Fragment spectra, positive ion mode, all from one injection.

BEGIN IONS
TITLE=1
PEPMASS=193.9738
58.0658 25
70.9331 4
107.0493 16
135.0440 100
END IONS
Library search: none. Formula: undetermined. tR 7.5 min.

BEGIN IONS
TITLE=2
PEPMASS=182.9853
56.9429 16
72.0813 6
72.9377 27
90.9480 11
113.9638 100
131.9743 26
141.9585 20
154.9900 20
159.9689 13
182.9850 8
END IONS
Reads as inorganic or metal-containing ion. tR 7.6 min.

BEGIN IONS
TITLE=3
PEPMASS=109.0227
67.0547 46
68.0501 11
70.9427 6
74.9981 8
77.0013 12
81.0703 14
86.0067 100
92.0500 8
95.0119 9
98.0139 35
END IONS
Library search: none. Formula: undetermined. tR 7.6 min.

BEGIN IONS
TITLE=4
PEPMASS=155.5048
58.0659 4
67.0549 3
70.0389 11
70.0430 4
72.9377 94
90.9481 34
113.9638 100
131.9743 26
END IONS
Reads as inorganic or metal-containing ion. tR 7.6 min.

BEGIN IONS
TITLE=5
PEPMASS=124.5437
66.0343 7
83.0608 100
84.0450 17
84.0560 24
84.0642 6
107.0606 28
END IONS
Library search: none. Formula: undetermined. tR 7.7 min.

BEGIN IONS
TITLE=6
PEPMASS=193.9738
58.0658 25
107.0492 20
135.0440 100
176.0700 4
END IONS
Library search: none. Formula: undetermined. tR 7.7 min.

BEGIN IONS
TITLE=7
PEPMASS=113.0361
68.0500 2
69.0341 30
70.0293 41 C3H4NO+ (HNCO lost)
86.0605 8
90.0011 5
95.0244 2 C4H3N2O+ (H2O lost)
95.0609 2
96.0083 24 C4H2NO2+ (NH3 lost)
99.0063 4
113.0347 100 precursor
END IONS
[M+H]+ of C4H4N2O2; best candidate, uncertain: Uracil, O=c1cc[nH]c(=O)[nH]1. tR 7.7 min.
Structure candidates for C4H4N2O2 [M+H]+, most likely first: Uracil, O=c1cc[nH]c(=O)[nH]1 0.52 | not listed 0.48

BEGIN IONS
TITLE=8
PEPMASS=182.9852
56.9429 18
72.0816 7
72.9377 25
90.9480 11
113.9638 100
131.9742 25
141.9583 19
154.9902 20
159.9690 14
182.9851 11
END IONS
Reads as inorganic or metal-containing ion. tR 7.7 min.

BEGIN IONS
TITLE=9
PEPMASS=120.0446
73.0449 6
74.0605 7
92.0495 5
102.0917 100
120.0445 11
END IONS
Best ion formula, uncertain: C7H6NO+. Possibly formed in the source. tR 7.8 min.

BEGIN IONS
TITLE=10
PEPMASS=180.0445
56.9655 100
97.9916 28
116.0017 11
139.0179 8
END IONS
Reads as calcium adduct ion (CaC6H10N3O+). tR 7.8 min.

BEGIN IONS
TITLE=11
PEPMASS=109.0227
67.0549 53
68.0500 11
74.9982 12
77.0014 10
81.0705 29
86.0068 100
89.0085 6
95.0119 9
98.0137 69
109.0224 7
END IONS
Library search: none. Formula: undetermined. tR 7.8 min.

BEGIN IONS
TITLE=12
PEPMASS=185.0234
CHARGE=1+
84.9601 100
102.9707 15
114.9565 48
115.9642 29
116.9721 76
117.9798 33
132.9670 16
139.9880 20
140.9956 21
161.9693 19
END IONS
Reads as inorganic or metal-containing ion. tR 7.8 min.

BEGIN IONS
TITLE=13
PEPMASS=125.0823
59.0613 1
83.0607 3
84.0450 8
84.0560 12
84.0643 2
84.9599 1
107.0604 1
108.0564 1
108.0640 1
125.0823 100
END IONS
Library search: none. Formula: undetermined. By mass alone: 84.0560 C3H6N3+, 84.0450 C4H6NO+, 83.0607 C4H7N2+. Commonly read as 84.0450 (glutamate or glutamine fragment), though other structures fit. tR 7.8 min.

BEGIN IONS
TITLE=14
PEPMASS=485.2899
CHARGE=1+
91.0546 42 C7H7+ benzyl/tropylium
105.0701 9 C8H9+
133.1012 100 C10H13+
END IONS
Likely CCCc1ccc(C2OC(C(O)CO)C3OC(c4ccc(CCC)cc4)OC(CCC)C3O2)cc1 (C29H40O6, [M+H]+). tR 7.8 min.
Structure candidates for C29H40O6 [M+H]+, most likely first: CCCc1ccc(C2OC(C(O)CO)C3OC(c4ccc(CCC)cc4)OC(CCC)C3O2)cc1 0.87 | not listed 0.13

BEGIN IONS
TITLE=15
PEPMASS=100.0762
55.0550 20 C4H7+ (CH3NO lost)
57.0707 5 C4H9+ (HNCO lost)
58.0659 4 C3H8N+ (C2H2O lost)
72.0451 5 C3H6NO+ (C2H4 lost)
82.0289 8
82.0657 5 C5H8N+ (H2O lost)
83.0133 8
83.0499 7 C5H7O+ (NH3 lost)
83.0859 14
100.0760 100 precursor
END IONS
Likely formula C5H9NO ([M+H]+, ion C5H10NO+). tR 7.9 min.

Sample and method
Instrument: Q Exactive Plus
Sample: method: C18 reverse phase, positive mode, Q Exactive Plus; extract: methanol/dichloromethane/ethyl acetate/acetonitrile 1:1:1:1; setting: city: Oak Ridge; material: backyard soil; state: TN
Dataset: Universtiy of Oklahoma USA soils 2019
MassIVE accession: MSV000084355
